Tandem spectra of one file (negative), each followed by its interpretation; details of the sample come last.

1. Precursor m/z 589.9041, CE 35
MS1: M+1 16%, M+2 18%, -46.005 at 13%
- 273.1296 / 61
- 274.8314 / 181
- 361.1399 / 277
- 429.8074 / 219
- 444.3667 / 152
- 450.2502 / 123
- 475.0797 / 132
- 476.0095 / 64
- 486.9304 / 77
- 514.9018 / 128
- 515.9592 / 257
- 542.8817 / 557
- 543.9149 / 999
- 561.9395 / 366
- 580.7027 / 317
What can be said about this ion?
Likely inorganic or metal-containing ion. Eluted at 576 s.

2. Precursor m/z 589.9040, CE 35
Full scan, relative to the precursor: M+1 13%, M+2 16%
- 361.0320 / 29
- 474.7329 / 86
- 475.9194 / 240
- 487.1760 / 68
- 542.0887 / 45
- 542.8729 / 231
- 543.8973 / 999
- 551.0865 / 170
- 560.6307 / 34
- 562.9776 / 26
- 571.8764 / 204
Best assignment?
Likely inorganic or metal-containing ion. Eluted at 578 s.

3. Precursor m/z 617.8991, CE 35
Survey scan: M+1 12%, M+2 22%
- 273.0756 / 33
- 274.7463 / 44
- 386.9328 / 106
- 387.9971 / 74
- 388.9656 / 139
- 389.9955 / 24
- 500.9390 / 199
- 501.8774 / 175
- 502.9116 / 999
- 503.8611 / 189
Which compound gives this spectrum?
Likely inorganic or metal-containing ion. Eluted at 581 s.

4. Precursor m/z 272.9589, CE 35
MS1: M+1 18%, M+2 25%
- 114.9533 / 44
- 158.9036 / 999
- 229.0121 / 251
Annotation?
Likely inorganic or metal-containing ion. Eluted at 591 s.

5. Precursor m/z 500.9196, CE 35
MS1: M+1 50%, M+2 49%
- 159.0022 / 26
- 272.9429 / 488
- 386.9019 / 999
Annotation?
Likely inorganic or metal-containing ion. This scan alone may not settle the call. Eluted at 591 s.

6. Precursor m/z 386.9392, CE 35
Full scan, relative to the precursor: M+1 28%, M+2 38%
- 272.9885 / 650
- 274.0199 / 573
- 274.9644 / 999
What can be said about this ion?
Likely inorganic or metal-containing ion. Eluted at 591 s.

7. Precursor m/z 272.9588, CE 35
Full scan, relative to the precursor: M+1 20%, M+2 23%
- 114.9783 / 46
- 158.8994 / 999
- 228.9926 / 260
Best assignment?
Likely inorganic or metal-containing ion. Eluted at 592 s.

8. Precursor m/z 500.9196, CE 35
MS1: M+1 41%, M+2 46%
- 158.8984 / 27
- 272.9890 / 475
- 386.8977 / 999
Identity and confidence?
Likely inorganic or metal-containing ion. This scan alone may not settle the call. Eluted at 593 s.

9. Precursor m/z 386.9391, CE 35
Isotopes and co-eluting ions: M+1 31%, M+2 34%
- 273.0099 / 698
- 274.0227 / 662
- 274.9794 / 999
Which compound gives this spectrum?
Likely inorganic or metal-containing ion. This scan alone may not settle the call. Eluted at 593 s.

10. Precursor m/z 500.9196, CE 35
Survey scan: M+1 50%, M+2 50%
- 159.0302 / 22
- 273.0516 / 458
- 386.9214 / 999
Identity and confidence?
Likely inorganic or metal-containing ion. This scan alone may not settle the call. Eluted at 594 s.

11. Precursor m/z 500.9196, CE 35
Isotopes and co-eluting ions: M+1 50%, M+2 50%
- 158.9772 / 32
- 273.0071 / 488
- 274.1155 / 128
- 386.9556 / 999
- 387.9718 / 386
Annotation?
Likely inorganic or metal-containing ion. This scan alone may not settle the call. Eluted at 594 s.

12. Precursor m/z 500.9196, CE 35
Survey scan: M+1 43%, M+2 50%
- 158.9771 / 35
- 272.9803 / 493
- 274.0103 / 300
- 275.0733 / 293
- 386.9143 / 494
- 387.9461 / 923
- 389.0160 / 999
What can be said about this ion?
Likely inorganic or metal-containing ion. This scan alone may not settle the call. Eluted at 595 s.

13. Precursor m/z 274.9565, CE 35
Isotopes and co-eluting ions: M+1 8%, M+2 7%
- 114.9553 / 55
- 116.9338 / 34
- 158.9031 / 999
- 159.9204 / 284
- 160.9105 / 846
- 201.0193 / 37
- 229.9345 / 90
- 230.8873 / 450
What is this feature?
Likely inorganic or metal-containing ion. This scan alone may not settle the call. Eluted at 596 s.

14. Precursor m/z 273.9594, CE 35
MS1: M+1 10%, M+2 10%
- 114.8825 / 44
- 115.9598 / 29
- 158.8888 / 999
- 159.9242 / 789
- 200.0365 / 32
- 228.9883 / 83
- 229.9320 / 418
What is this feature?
Likely inorganic or metal-containing ion. Eluted at 596 s.

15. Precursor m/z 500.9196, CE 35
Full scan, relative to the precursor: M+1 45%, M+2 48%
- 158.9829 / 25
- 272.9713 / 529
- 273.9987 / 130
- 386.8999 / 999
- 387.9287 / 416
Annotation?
Likely inorganic or metal-containing ion. Eluted at 597 s.

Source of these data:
Listed for the study as a whole: Petroselinum crispum, blank sample
Acquired on: LTQ-FT (Thermo Fisher Scientific)
This injection: tissue: root; treatment: cultivation shelf grown, 34S labeled; organism: Petroselinum crispum; cultivar: Paramount
Title: LC-MS analysis of parsley
